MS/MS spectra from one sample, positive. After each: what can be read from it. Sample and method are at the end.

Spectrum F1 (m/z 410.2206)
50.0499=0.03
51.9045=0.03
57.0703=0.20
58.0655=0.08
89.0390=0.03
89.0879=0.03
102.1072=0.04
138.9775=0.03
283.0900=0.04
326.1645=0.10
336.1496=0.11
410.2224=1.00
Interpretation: Reads as metal adduct ion. Retention time: 578 s. CE 35.

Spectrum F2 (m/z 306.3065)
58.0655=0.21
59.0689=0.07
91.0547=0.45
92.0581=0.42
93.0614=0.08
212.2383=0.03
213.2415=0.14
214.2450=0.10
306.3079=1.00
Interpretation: By mass alone: 91.0547 C7H7+, 58.0655 C3H8N+. Commonly read as 91.0547 (benzyl or tropylium), though other structures fit. Retention time: 578 s. CE 35.

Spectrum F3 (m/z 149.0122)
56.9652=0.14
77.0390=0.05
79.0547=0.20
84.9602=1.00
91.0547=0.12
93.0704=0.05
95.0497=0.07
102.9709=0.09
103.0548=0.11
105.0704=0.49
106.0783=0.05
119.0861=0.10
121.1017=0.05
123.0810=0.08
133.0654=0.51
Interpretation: Unassigned. The spectrum may be mixed. Retention time: 580 s. CE 35.

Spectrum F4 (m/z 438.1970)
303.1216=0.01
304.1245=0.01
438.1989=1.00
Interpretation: Best ion formula, uncertain: C24H30NaO6+. What was isolated is the M+1 isotope of that ion. Retention time: 581 s. CE 35.

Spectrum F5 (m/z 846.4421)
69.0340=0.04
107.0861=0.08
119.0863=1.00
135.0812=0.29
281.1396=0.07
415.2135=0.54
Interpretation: By mass alone: 135.0812 C9H11O+, 119.0863 C9H11+, 107.0861 C8H11+. Retention time: 581 s. CE 35.

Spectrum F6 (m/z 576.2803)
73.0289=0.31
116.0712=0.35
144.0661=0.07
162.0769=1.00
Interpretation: Ranked ion formulas (unconfirmed): C30H42NO10+ (100% of fragment height). Assuming C30H42NO10+: assigned ions: 162.0769 C6H12NO4+, 73.0289 C3H5O2+. Retention time: 581 s. CE 35.

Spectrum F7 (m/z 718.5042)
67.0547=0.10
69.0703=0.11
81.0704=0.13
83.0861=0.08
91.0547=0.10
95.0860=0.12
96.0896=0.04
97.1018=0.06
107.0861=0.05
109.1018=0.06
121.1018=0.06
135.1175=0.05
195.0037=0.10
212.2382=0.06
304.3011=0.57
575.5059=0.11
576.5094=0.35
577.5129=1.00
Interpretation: By mass alone: 135.1175 C10H15+, 121.1018 C9H13+, 109.1018 C8H13+, 97.1018 C7H13+, 95.0860 C7H11+, 91.0547 C7H7+, 83.0861 C6H11+, 81.0704 C6H9+, 69.0703 C5H9+, 67.0547 C5H7+. The spectrum may be mixed. Retention time: 581 s. CE 35.

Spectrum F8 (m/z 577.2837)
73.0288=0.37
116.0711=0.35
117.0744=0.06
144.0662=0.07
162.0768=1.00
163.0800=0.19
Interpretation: By mass alone: 162.0768 C6H12NO4+, 144.0662 C6H10NO3+, 116.0711 C5H10NO2+, 73.0288 C3H5O2+. Retention time: 583 s. CE 35.

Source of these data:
Organism or sample type: Vibrio cholerae
MS platform: Thermo Fusion Orbitrap
Run details: material: bacterial cells; method: rp pos; strain: N16961 background
Dataset: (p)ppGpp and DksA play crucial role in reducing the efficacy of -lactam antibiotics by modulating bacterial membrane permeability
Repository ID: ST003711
